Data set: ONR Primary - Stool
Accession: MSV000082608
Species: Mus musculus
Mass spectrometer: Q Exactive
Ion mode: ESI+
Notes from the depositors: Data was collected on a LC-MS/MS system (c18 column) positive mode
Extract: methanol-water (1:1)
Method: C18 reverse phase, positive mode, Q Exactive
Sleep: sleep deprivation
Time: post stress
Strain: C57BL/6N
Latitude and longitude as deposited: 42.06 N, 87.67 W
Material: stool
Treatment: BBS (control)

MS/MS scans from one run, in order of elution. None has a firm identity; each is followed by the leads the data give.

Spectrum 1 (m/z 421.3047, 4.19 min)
60.9109 | 527 / 67.0548 | 705 [C5H7+] / 70.0655 | 678 [C4H8N+] / 71.0494 | 531 [C4H7O+] / 84.0809 | 2956 [C5H10N+] / 95.0854 | 995 [C7H11+] / 109.1012 | 887 [C8H13+] / 119.0852 | 840 [C9H11+] / 120.1405 | 649 / 133.1018 | 702 [C10H13+] / 145.1012 | 1149 [C11H13+] / 157.1013 | 1000 [C12H13+] / 159.1176 | 977 [C12H15+] / 173.1327 | 1017 [C13H17+] / 292.2240 | 768 / 294.2432 | 831 [C18H32NO2+] / 358.2740 | 773 [C23H36NO2+ (loss of CH5NO2)] / 360.2889 | 3154 [C23H38NO2+ (loss of CH3NO2)] / 421.3083 | 9999 [precursor]
What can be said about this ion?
Tentative composition C24H41N2O4+.

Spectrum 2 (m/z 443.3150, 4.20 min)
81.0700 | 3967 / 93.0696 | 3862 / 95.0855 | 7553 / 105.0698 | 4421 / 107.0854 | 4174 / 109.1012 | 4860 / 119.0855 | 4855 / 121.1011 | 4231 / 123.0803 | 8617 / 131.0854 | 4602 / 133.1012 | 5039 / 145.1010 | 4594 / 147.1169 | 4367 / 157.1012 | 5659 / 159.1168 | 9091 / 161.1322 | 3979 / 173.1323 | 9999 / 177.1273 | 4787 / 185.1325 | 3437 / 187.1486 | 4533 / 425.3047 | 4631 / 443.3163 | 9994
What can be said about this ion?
Losses from the precursor: H2O to 425.3047. By mass alone: 173.1323 C13H17+, 161.1322 C12H17+, 159.1168 C12H15+, 157.1012 C12H13+, 147.1169 C11H15+, 145.1010 C11H13+, 133.1012 C10H13+, 131.0854 C10H11+, 123.0803 C8H11O+, 121.1011 C9H13+, 119.0855 C9H11+, 109.1012 C8H13+, 107.0854 C8H11+, 105.0698 C8H9+, 95.0855 C7H11+, 93.0696 C7H9+, 81.0700 C6H9+.

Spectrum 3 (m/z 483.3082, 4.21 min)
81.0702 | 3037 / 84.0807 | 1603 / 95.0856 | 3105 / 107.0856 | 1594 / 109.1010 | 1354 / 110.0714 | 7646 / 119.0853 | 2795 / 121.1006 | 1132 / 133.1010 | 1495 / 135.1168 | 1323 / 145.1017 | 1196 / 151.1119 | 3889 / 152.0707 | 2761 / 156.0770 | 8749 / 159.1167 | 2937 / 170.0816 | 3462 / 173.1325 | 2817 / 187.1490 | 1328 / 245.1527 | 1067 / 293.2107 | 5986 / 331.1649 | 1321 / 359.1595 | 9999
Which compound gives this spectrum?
By mass alone: 173.1325 C13H17+, 170.0816 C8H12NO3+, 159.1167 C12H15+, 156.0770 C6H10N3O2+, 152.0707 C8H10NO2+, 151.1119 C10H15O+, 145.1017 C11H13+, 135.1168 C10H15+, 133.1010 C10H13+, 121.1006 C9H13+, 119.0853 C9H11+, 110.0714 C5H8N3+, 109.1010 C8H13+, 107.0856 C8H11+, 95.0856 C7H11+, 84.0807 C5H10N+, 81.0702 C6H9+. Possible markers: 110.0714 (histidine immonium), 84.0807 (lysine or pipecolate immonium).

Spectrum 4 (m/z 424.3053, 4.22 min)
95.0854 | 355 / 119.0856 | 313 / 145.1010 | 355 / 159.1170 | 521 [C12H15+] / 173.1324 | 554 [C13H17+] / 211.1477 | 314 / 335.2366 | 1117 [C24H31O+ (loss of H11NO4)] / 353.2475 | 3176 [C24H33O2+ (loss of H9NO3)] / 354.2512 | 510 / 371.2580 | 9999 [C24H35O3+ (loss of 2 H2O + NH3)] / 372.2616 | 1326 / 424.3066 | 517 [precursor]
Which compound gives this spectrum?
[M+NH4]+ of C24H38O5; probably 3-Dehydrocholic acid, CC(CCC(=O)O)C1CCC2C3C(O)CC4CC(=O)CCC4(C)C3CC(O)C12C or a near isomer. Likely class: Steroids and steroid derivatives.
Possible structures for C24H38O5 [M+NH4]+ (probability): 3-Dehydrocholic acid, CC(CCC(=O)O)C1CCC2C3C(O)CC4CC(=O)CCC4(C)C3CC(O)C12C 39%; none of these 61%

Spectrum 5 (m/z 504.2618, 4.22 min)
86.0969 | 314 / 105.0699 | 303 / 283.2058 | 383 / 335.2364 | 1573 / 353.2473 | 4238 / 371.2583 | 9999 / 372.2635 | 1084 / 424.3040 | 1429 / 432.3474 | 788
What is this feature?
Ion C24H42NO8S+, likely [M+NH4]+ of C24H38O8S; structure open.

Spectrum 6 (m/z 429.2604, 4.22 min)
81.0698 | 240 [C6H9+] / 93.0695 | 402 [C7H9+] / 95.0852 | 631 [C7H11+] / 97.1009 | 218 [C7H13+] / 107.0850 | 499 [C8H11+] / 109.1009 | 578 [C8H13+] / 118.0857 | 751 / 119.0853 | 473 [C9H11+] / 121.1007 | 408 [C9H13+] / 125.0957 | 425 [C8H13O+] / 133.1007 | 614 [C10H13+] / 135.1168 | 193 [C10H15+] / 145.1011 | 209 [C11H13+] / 146.0269 | 224 / 147.1165 | 205 [C11H15+] / 159.1163 | 232 [C12H15+] / 173.1324 | 238 [C13H17+] / 187.1474 | 217 [C14H19+] / 337.1979 | 401 [C17H30NaO5+ (loss of C7H8)] / 393.2776 | 405 / 411.2859 | 517 / 429.2594 | 9999 [precursor]
Identity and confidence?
Tentative composition C24H38NaO5+.

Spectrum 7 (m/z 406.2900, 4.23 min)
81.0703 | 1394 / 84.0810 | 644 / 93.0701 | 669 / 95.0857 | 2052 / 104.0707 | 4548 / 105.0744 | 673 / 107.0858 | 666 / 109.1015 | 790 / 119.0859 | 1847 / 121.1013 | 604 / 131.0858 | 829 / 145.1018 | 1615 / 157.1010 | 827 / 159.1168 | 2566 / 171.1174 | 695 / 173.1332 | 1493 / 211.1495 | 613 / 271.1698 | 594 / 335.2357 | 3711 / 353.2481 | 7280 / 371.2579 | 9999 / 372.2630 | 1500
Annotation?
By mass alone: 171.1174 C13H15+, 159.1168 C12H15+, 157.1010 C12H13+, 145.1018 C11H13+, 131.0858 C10H11+, 121.1013 C9H13+, 119.0859 C9H11+, 109.1015 C8H13+, 107.0858 C8H11+, 104.0707 C4H10NO2+, 95.0857 C7H11+, 93.0701 C7H9+, 84.0810 C5H10N+, 81.0703 C6H9+.

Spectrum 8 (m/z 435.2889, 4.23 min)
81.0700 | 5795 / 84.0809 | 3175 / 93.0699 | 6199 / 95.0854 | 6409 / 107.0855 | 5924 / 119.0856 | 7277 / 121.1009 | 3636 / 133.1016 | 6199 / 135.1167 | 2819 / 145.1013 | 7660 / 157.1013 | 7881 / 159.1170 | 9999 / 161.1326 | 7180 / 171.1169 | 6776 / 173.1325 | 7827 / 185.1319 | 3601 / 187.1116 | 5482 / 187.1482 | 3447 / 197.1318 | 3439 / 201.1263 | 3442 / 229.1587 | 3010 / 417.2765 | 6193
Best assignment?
By mass alone: 173.1325 C13H17+, 171.1169 C13H15+, 161.1326 C12H17+, 159.1170 C12H15+, 157.1013 C12H13+, 145.1013 C11H13+, 135.1167 C10H15+, 133.1016 C10H13+, 121.1009 C9H13+, 119.0856 C9H11+, 107.0855 C8H11+, 95.0854 C7H11+, 93.0699 C7H9+, 84.0809 C5H10N+, 81.0700 C6H9+. Possible markers: 84.0809 (lysine or pipecolate immonium).

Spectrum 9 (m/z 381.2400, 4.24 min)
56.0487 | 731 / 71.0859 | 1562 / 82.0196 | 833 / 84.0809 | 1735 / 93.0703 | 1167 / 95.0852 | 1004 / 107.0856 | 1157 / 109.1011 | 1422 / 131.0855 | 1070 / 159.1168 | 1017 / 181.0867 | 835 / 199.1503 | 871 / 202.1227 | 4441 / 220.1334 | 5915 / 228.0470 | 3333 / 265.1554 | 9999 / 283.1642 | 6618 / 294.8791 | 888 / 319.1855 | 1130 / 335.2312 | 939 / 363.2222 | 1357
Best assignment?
By mass alone: 159.1168 C12H15+, 131.0855 C10H11+, 109.1011 C8H13+, 107.0856 C8H11+, 95.0852 C7H11+, 93.0703 C7H9+, 84.0809 C5H10N+, 71.0859 C5H11+. Possible markers: 84.0809 (lysine or pipecolate immonium).

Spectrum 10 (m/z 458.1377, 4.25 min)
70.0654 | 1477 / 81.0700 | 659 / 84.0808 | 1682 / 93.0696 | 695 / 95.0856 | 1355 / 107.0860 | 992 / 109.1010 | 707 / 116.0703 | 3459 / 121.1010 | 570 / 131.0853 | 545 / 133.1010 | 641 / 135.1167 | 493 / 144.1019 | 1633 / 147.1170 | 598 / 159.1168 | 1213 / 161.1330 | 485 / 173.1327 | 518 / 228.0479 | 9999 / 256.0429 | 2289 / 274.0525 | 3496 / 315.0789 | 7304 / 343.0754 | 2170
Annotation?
Candidate ion formulas, none certain: C22H24N3O6S+ 0.70. Top candidate: [M+H]+ of C22H23N3O6S. Assuming C22H24N3O6S+: peaks explained: 343.0754 C17H15N2O4S+, 315.0789 C16H15N2O3S+, 274.0525 C14H12NO3S+, 256.0429 C14H10NO2S+, 228.0479 C13H10NOS+, 173.1327 C13H17+, 161.1330 C12H17+, 159.1168 C12H15+, 147.1170 C11H15+, 144.1019 C7H14NO2+, 135.1167 C10H15+, 133.1010 C10H13+, 131.0853 C10H11+, 121.1010 C9H13+, 116.0703 C5H10NO2+, 109.1010 C8H13+, 107.0860 C8H11+, 95.0856 C7H11+, 93.0696 C7H9+, 84.0808 C5H10N+, 81.0700 C6H9+, 70.0654 C4H8N+.

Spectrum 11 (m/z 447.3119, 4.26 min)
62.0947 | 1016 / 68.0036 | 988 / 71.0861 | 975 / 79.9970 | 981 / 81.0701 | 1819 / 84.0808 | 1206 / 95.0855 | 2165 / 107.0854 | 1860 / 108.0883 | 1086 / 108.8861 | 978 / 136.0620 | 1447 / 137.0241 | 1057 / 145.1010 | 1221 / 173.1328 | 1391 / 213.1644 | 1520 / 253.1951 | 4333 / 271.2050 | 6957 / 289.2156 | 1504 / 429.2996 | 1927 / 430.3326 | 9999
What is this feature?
By mass alone: 173.1328 C13H17+, 145.1010 C11H13+, 136.0620 C5H6N5+, 107.0854 C8H11+, 95.0855 C7H11+, 84.0808 C5H10N+, 81.0701 C6H9+, 71.0861 C5H11+.

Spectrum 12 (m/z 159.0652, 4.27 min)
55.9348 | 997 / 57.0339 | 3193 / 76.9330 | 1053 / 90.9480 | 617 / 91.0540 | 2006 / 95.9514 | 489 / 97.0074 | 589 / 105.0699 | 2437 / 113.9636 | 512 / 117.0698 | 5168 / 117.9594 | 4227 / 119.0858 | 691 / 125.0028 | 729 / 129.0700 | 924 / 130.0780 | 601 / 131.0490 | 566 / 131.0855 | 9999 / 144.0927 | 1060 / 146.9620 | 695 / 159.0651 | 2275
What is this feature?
Tentative composition C7H11O4+. A better scan would help confirm this.

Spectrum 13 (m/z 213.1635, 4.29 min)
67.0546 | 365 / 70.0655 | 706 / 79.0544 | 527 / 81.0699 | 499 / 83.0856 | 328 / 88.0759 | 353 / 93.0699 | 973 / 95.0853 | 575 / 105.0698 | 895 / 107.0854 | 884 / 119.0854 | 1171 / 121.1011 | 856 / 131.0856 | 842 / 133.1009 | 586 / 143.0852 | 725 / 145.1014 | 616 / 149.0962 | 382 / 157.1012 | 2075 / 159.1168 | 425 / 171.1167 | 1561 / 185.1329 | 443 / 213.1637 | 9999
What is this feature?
Losses from the precursor: C2H4 to 185.1329, C3H6 to 171.1167, C4H8 to 157.1012, C5H8 to 145.1014. By mass alone: 171.1167 C13H15+, 159.1168 C12H15+, 157.1012 C12H13+, 145.1014 C11H13+, 143.0852 C11H11+, 133.1009 C10H13+, 131.0856 C10H11+, 121.1011 C9H13+, 119.0854 C9H11+, 107.0854 C8H11+, 105.0698 C8H9+, 95.0853 C7H11+, 93.0699 C7H9+, 83.0856 C6H11+, 81.0699 C6H9+, 79.0544 C6H7+, 67.0546 C5H7+.

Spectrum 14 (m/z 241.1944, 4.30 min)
81.0700 | 222 [C6H9+] / 95.0853 | 329 [C7H11+] / 105.0697 | 527 [C8H9+] / 107.0854 | 227 [C8H11+] / 119.0853 | 286 [C9H11+] / 131.0855 | 664 [C10H11+] / 133.1010 | 505 [C10H13+] / 135.1163 | 212 [C10H15+] / 143.0854 | 504 [C11H11+ (loss of C7H14)] / 145.1012 | 1135 [C11H13+ (loss of C7H12)] / 147.1167 | 732 [C11H15+ (loss of C7H10)] / 157.1009 | 309 [C12H13+ (loss of C6H12)] / 159.1168 | 523 [C12H15+ (loss of C6H10)] / 161.1325 | 222 [C12H17+ (loss of C6H8)] / 171.1164 | 330 [C13H15+ (loss of C5H10)] / 173.1321 | 229 [C13H17+ (loss of C5H8)] / 181.0480 | 206 / 185.1323 | 886 [C14H17+ (loss of C4H8)] / 199.1481 | 673 [C15H19+ (loss of C3H6)] / 213.1632 | 292 [C16H21+ (loss of C2H4)] / 223.1492 | 206 / 241.1949 | 9999 [precursor]
Which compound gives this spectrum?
Ion C18H25+, likely [M+H-2H2O]+ of C18H28O2; structure open.
Possible structures (probability): 19 norandrosterone, CC12CCC3C4CCC(O)CC4CCC3C1CCC2=O as [M+H-2H2O]+ 26%; CC1=C2CCC3C4=C(CCC3C2CC1)CC(O)CC4 as [M+H-H2O]+ 8%; CC12CCC3C4=C(CCCC4)CCC3C1CCC2=O as [M+H-H2O]+ 3%; none of these 63%

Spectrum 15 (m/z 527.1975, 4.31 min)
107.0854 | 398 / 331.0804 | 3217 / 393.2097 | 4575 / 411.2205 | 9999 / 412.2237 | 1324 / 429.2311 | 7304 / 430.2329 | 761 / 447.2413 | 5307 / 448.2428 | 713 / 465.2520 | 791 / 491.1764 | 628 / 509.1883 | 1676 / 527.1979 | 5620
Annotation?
Losses from the precursor: H2O to 509.1883, SO3 to 447.2413.

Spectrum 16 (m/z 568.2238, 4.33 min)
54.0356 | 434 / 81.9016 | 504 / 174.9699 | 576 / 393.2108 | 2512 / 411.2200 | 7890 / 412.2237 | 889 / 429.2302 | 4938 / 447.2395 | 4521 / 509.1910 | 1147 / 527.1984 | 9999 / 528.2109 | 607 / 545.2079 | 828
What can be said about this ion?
Candidate ion formulas, none certain: C31H35N3NaO4S+ 0.12.

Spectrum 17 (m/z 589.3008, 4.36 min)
91.0540 | 340 / 122.0269 | 650 / 172.0877 | 341 / 234.8925 | 310 / 299.1390 | 1124 [C17H19N2O3+] / 303.8175 | 366 / 333.1825 | 1935 [C21H23N3O+•] / 346.1907 | 4858 [C22H24N3O+] / 348.2074 | 4279 [C22H26N3O+] / 351.7913 | 365 / 392.1967 | 1592 [C23H26N3O3+] / 406.2112 | 2473 [C24H28N3O3+] / 421.2349 | 1173 [C25H31N3O3+•] / 447.2164 | 682 [C28H31O5+] / 464.2174 | 9999 [C26H30N3O5+] / 465.2245 | 5292 [C26H31N3O5+•] / 466.2323 | 1147 [C26H32N3O5+] / 496.6599 | 325 / 589.3010 | 1420 [precursor]
Best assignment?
Ion C33H41N4O6+, likely [M+H]+ of C33H40N4O6; structure open.
Possible structures for C33H40N4O6 [M+H]+ (probability): CC=C1C(=CC2=NC(=Cc3[nH]c(CC4NC(=O)C(CC)=C4C)c(C)c3CCC(=O)O)C(CCC(=O)O)=C2C)NC(=O)C1C (in silico) 10%; none of these 90%

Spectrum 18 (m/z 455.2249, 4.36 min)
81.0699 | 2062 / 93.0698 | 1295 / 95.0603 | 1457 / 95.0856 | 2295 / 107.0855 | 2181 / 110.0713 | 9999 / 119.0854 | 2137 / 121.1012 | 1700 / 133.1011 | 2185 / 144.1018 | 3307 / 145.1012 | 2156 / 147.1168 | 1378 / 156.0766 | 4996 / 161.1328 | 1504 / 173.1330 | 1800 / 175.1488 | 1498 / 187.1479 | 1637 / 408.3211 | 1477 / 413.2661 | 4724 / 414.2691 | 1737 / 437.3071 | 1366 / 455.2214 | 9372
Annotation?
By mass alone: 173.1330 C13H17+, 161.1328 C12H17+, 156.0766 C6H10N3O2+, 147.1168 C11H15+, 145.1012 C11H13+, 144.1018 C7H14NO2+, 133.1011 C10H13+, 121.1012 C9H13+, 119.0854 C9H11+, 110.0713 C5H8N3+, 107.0855 C8H11+, 95.0856 C7H11+, 95.0603 C5H7N2+, 93.0698 C7H9+, 81.0699 C6H9+. Possible markers: 110.0713 (histidine immonium).

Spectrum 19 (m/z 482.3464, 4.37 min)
54.0282 | 513 / 67.0544 | 1007 [C5H7+] / 84.0809 | 1155 / 95.0855 | 1562 [C7H11+] / 107.0855 | 951 [C8H11+] / 119.0853 | 1088 [C9H11+] / 126.0218 | 898 / 161.1320 | 751 [C12H17+] / 185.0765 | 696 / 312.3479 | 809 / 375.2750 | 1036 [C20H39O6+] / 411.2887 | 1715 [C27H39O3+ (loss of H9NO3)] / 429.2998 | 9999 [C27H41O4+ (loss of 2 H2O + NH3)]
Which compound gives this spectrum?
Ion C27H48NO6+, likely [M+NH4]+ of C27H44O6; structure open. A better scan would help confirm this.

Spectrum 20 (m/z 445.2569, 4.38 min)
81.0700 | 738 [C6H9+] / 95.0855 | 2130 [C7H11+] / 105.0703 | 610 [C8H9+] / 107.0857 | 1066 [C8H11+] / 109.1012 | 761 [C8H13+] / 119.0857 | 941 [C9H11+] / 121.1008 | 649 [C9H13+] / 131.0848 | 924 [C10H11+] / 135.1172 | 699 [C10H15+] / 137.0962 | 746 [C9H13O+] / 139.1121 | 614 [C9H15O+] / 145.1009 | 610 [C11H13+] / 149.1326 | 1110 [C11H17+] / 195.1028 | 726 / 213.1631 | 890 [C16H21+] / 251.1787 | 864 / 253.1949 | 1344 [C19H25+] / 269.1885 | 920 [C17H26NaO+] / 271.2051 | 1365 [C19H27O+] / 338.8049 | 619 / 378.7301 | 618 / 445.2555 | 9999 [precursor]
What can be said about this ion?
Tentative composition C24H38NaO6+. A better scan would help confirm this.

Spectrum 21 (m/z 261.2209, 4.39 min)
69.0700 | 1227 [C5H9+] / 81.0700 | 3308 [C6H9+] / 91.0540 | 2186 [C7H7+] / 93.0699 | 4033 [C7H9+] / 95.0854 | 4140 [C7H11+] / 105.0698 | 3811 [C8H9+] / 107.0855 | 3957 [C8H11+] / 109.1012 | 2344 [C8H13+] / 119.0856 | 3259 [C9H11+] / 121.1012 | 4240 [C9H13+] / 131.0856 | 2619 [C10H11+] / 133.1010 | 6118 [C10H13+] / 135.1168 | 3418 [C10H15+] / 145.1010 | 3874 [C11H13+] / 147.1169 | 5903 [C11H15+] / 159.1172 | 3630 [C12H15+] / 161.1325 | 1365 [C12H17+] / 201.1638 | 2683 [C15H21+ (loss of C3H8O)] / 214.2168 | 8466 / 225.1643 | 3379 / 243.2109 | 2815 [C18H27+ (loss of H2O)] / 261.2213 | 9999 [precursor]
Annotation?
Ion formula C18H29O+; adduct and structure open.

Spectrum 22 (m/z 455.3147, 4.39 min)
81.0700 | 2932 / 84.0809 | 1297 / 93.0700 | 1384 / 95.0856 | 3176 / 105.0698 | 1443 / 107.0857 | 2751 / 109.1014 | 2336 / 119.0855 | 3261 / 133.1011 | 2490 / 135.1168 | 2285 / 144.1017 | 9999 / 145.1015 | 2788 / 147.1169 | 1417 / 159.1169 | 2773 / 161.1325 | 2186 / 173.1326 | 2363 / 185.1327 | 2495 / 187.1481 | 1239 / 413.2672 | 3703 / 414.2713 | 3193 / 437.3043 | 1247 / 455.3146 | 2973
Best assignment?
Losses from the precursor: H2O to 437.3043, C3H6 to 413.2672. By mass alone: 173.1326 C13H17+, 161.1325 C12H17+, 159.1169 C12H15+, 147.1169 C11H15+, 145.1015 C11H13+, 144.1017 C7H14NO2+, 135.1168 C10H15+, 133.1011 C10H13+, 119.0855 C9H11+, 109.1014 C8H13+, 107.0857 C8H11+, 105.0698 C8H9+, 95.0856 C7H11+, 93.0700 C7H9+, 84.0809 C5H10N+, 81.0700 C6H9+.
